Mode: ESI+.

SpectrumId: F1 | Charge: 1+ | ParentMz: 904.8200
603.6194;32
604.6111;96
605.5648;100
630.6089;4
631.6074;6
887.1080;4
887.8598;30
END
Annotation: Tentative composition C57H108NO6+. The selected precursor is its M+2 isotope peak. Elutes at 1686 s.

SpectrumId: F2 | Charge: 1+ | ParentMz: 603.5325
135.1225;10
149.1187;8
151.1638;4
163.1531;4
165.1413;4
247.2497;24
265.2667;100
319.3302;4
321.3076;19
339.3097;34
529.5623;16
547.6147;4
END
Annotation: The ion is C39H71O4+. A better scan would help confirm this. Much of the strong signal is not assigned to this ion. Elutes at 1688 s.

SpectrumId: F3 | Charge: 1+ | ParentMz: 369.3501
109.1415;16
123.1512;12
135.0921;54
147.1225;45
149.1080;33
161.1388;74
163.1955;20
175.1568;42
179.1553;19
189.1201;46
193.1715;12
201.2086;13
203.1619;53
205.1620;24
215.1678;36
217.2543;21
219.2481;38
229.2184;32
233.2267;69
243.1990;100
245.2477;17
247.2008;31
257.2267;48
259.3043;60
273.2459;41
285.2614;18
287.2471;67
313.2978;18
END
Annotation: The ion is C27H45+. A better scan would help confirm this. Much of the strong signal is not assigned to this ion. Elutes at 1690 s.

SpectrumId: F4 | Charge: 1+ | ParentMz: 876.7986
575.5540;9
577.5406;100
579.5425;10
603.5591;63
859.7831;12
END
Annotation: The ion is C55H106NO6+. A better scan would help confirm this. Confidence 0.94. Elutes at 1692 s.

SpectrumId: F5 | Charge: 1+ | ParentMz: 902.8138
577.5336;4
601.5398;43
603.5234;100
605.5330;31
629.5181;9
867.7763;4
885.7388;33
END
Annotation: Tentative composition C57H108NO6+. Confidence 0.87. Elutes at 1692 s.

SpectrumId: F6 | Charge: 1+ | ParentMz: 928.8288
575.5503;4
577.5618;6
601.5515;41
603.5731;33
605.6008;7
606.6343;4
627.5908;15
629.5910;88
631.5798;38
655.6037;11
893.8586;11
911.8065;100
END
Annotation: The ion is C59H110NO6+. A better scan would help confirm this. Elutes at 1692 s.

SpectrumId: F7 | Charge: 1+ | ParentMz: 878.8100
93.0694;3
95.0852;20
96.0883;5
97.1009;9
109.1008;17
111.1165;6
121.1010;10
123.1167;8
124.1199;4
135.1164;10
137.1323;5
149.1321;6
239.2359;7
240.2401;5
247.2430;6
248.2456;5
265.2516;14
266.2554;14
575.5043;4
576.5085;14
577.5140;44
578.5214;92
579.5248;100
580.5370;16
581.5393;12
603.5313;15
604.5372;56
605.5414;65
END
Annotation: Tentative composition C55H106NO6+. The selected precursor is its M+2 isotope peak. Elutes at 1694 s.

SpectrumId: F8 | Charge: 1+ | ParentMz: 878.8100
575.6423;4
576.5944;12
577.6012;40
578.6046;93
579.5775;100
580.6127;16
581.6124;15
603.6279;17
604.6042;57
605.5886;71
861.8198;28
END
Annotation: Tentative composition C55H106NO6+. The selected precursor is its M+2 isotope peak. Elutes at 1694 s.

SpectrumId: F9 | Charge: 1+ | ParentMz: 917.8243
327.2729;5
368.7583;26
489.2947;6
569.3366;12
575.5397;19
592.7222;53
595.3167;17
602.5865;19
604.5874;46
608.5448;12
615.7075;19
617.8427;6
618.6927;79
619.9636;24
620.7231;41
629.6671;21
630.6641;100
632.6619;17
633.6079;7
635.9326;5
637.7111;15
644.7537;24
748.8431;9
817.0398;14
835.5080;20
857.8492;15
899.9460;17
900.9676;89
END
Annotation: Tentative composition C57H109N2O6+. Another ion of the same compound would help confirm this. Elutes at 1694 s.

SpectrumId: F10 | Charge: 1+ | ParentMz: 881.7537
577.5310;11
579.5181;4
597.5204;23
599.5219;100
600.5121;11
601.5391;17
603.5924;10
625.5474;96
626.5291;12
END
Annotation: C55H102NaO6+; most likely C55H102O6 as [M+Na]+. No structure assigned. A better scan would help confirm this. Confidence 0.90. Elutes at 1694 s.

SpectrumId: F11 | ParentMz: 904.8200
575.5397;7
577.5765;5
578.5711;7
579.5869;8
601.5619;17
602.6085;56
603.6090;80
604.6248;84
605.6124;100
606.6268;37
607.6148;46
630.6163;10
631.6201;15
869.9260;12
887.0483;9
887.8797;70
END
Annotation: Tentative composition C57H108NO6+. The selected precursor is its M+2 isotope peak. Elutes at 1696 s.

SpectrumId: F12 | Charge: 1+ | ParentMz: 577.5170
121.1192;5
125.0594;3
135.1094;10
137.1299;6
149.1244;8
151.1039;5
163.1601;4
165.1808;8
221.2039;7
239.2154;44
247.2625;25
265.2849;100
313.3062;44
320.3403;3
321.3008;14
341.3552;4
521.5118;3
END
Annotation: The ion is C37H69O4+. A better scan would help confirm this. Much of the strong signal is not assigned to this ion. Elutes at 1696 s.

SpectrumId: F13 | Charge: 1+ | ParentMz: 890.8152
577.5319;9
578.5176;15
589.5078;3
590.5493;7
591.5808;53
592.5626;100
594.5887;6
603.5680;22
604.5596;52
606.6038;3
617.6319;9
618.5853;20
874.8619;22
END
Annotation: Tentative composition C56H108NO6+. Elutes at 1698 s.

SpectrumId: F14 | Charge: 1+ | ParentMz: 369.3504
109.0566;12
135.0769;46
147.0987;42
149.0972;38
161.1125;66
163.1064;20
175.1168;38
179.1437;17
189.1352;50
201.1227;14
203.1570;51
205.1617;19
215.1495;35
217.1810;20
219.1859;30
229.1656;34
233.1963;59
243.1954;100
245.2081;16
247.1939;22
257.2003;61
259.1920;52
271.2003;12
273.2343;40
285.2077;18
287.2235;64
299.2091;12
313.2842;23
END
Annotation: Tentative composition C27H45+. A better scan would help confirm this. Much of the strong signal is not assigned to this ion. Elutes at 1700 s.

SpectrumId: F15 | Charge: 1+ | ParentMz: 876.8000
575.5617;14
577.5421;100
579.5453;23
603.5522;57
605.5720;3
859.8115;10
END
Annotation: The ion is C55H106NO6+. A better scan would help confirm this. Confidence 0.96. Elutes at 1702 s.

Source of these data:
Organism or sample type: Homo sapiens
Instrument: LTQ Velos ETD
Study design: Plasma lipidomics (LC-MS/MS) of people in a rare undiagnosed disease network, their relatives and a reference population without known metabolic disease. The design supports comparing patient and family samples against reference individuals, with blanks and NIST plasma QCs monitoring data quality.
Method: LC-MS/MS lipidomics positive mode
Clinical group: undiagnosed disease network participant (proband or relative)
Material: blood plasma
Title: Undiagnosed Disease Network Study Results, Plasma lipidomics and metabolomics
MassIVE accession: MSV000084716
